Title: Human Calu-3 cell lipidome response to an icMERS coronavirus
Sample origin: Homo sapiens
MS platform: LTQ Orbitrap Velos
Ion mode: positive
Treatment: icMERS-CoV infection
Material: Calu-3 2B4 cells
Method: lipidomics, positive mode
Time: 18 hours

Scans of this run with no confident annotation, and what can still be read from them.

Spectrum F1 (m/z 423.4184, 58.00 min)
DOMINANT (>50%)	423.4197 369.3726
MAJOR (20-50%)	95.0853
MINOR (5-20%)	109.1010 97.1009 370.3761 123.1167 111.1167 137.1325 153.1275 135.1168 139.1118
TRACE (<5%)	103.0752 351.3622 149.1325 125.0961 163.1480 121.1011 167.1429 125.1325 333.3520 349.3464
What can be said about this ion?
Candidate ion formulas, none certain: C28H55O2+ (94% of fragment height). Top candidate: [M+H]+ of C28H54O2. If C28H55O2+: fragment formulas: 369.3726 C24H49O2+, 95.0853 C7H11+.

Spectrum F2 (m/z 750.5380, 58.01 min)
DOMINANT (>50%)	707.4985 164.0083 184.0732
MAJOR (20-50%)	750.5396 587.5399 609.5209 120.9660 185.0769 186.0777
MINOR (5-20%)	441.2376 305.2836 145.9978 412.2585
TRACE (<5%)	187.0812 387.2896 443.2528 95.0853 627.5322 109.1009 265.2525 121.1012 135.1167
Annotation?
Tentative composition C41H78NNaO7P+. A better scan would help confirm this.

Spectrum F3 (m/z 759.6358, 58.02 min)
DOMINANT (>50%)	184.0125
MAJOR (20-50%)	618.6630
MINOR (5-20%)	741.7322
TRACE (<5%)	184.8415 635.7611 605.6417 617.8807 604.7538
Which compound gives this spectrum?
A weak lead: PE-Cer 41:1;O2, C43H87N2O6P, [M+H]+. A better scan would help confirm this.

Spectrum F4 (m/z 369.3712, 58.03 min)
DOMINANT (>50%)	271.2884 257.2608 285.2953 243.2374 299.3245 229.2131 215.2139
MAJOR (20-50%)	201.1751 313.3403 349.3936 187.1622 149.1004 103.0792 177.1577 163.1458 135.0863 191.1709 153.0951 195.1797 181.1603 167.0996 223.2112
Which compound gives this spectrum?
Tentative composition C24H49O2+. A better scan would help confirm this. Some main peaks are unassigned, so the spectrum may be mixed.

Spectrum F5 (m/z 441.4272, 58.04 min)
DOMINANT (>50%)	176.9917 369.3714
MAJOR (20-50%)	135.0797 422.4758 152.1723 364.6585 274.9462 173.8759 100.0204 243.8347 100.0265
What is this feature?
Tentative composition C28H57O3+. Another ion of the same compound would help confirm this.

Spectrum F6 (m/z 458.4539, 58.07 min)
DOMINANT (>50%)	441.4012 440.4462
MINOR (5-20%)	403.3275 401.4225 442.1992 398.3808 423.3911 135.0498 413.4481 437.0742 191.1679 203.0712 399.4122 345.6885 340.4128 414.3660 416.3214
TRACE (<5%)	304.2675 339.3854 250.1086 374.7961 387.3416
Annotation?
Tentative composition C28H60NO3+. A better scan would help confirm this.

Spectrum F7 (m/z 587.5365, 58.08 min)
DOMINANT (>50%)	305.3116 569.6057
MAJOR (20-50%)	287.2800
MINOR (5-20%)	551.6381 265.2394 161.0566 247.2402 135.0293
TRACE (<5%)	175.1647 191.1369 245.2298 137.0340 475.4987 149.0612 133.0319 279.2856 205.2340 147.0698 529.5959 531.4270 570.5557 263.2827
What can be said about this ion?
Tentative composition C39H71O3+. A better scan would help confirm this. Some main peaks are unassigned, so the spectrum may be mixed.

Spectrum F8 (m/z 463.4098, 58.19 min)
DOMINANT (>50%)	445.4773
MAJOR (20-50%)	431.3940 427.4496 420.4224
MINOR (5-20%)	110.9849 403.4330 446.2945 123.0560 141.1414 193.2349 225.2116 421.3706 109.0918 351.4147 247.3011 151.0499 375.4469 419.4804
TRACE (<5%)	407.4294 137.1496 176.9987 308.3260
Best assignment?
Tentative composition C28H56NaO3+. Another ion of the same compound would help confirm this.

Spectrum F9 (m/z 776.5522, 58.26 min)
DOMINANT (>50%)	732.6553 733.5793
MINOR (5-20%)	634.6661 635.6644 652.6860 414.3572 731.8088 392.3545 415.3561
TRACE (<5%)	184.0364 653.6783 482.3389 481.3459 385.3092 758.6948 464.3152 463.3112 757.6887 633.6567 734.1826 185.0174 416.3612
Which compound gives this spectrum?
Tentative composition C45H79NO7P+. A better scan would help confirm this. Some main peaks are unassigned, so the spectrum may be mixed.

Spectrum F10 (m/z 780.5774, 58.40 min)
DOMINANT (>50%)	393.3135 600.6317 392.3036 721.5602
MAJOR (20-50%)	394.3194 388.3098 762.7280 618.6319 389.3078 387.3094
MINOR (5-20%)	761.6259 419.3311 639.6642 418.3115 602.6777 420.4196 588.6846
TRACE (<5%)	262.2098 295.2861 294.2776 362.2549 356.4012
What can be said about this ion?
Tentative composition C45H81NO7P+. What was isolated is the M+2 isotope of that ion.

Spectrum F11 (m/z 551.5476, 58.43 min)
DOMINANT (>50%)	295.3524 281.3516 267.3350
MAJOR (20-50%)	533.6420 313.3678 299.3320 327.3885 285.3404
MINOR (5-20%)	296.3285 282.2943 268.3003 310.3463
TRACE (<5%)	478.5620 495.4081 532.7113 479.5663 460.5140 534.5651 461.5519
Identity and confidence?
Composition C35H71N2O2+; not identified further. A better scan would help confirm this. Some main peaks are unassigned, so the spectrum may be mixed.

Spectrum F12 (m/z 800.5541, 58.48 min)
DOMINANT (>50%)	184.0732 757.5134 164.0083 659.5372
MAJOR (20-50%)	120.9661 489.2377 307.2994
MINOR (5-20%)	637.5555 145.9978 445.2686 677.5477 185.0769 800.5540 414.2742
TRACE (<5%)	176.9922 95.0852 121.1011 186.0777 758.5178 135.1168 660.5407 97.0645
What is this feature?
Assigned ions: 757.5134 C43H75NaO7P+, 637.5555 C43H73O3+, 489.2377 C25H39NaO6P+, 307.2994 C21H39O+, 164.0083 C2H8NNaO4P+, 145.9978 C2H6NNaO3P+. Tentative composition C45H80NNaO7P+. Likely class: Glycerophospholipids.

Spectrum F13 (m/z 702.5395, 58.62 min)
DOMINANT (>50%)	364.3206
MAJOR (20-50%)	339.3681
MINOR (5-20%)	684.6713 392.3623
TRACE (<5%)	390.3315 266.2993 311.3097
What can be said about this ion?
Ion C39H77NO7P+, likely [M+H]+ of C39H76NO7P; structure open. Likely class: Glycerophospholipids. A better scan would help confirm this.

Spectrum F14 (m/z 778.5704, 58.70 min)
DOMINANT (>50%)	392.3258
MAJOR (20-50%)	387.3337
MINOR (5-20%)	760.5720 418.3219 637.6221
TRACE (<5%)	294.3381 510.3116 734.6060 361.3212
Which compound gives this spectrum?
Tentative composition C45H81NO7P+. A better scan would help confirm this.

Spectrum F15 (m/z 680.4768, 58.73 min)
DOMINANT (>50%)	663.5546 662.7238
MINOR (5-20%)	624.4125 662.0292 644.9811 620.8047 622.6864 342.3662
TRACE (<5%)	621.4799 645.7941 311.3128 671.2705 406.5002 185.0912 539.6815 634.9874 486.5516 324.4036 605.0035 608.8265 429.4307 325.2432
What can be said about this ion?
Tentative composition C42H67NO4P+. Another ion of the same compound would help confirm this. Some main peaks are unassigned, so the spectrum may be mixed.

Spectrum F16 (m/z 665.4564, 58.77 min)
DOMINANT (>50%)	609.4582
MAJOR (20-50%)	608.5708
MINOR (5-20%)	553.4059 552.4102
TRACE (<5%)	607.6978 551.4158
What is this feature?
Tentative composition C42H64O4P+. What was isolated is the M+2 isotope of that ion.

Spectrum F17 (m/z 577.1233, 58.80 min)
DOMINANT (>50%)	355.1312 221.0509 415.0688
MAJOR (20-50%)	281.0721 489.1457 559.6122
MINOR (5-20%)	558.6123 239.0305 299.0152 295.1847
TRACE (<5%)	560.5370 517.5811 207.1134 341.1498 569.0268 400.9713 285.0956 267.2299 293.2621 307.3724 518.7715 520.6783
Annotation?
Likely siloxane background ion. A better scan would help confirm this.

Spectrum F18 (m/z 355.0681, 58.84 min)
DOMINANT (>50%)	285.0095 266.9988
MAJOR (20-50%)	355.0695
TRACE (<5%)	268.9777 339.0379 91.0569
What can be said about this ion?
Likely siloxane background ion.

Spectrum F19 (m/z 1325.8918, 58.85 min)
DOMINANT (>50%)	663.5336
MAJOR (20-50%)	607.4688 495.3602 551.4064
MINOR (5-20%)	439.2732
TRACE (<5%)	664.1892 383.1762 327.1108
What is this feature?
Tentative composition C84H127O8P2+. Another ion of the same compound would help confirm this. Some main peaks are unassigned, so the spectrum may be mixed.

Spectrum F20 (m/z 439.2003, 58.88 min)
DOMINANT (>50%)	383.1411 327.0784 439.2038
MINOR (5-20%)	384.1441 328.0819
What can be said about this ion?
Assigned ions: 383.1411 C22H24O4P+, 327.0784 C18H16O4P+. Ion C26H32O4P+, likely [M+H]+ of C26H31O4P; structure open.
Chance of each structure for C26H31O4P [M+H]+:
bis(4-tert-butylphenyl) phenyl phosphate, CC(C)(C)c1ccc(OP(=O)(Oc2ccccc2)Oc2ccc(C(C)(C)C)cc2)cc1 (0.30)
bis(2-tert-butylphenyl) phenyl phosphate, CC(C)(C)c1ccccc1OP(=O)(Oc1ccccc1)Oc1ccccc1C(C)(C)C (0.12)
(2,4-ditert-butylphenyl) diphenyl phosphate, CC(C)(C)c1ccc(OP(=O)(Oc2ccccc2)Oc2ccccc2)c(C(C)(C)C)c1 (0.03)
other (0.55)

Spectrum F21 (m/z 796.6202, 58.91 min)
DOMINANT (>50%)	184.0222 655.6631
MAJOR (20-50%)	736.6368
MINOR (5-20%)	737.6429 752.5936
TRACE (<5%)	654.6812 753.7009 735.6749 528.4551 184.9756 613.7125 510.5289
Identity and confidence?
Tentative composition C46H87NO7P+. A better scan would help confirm this.

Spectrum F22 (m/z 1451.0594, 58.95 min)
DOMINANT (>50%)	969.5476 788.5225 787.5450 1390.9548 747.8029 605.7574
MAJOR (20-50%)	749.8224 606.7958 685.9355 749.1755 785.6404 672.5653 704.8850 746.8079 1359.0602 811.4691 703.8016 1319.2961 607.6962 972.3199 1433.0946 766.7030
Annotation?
Tentative composition C79H154NO17P2+. Some main peaks are unassigned, so the spectrum may be mixed.
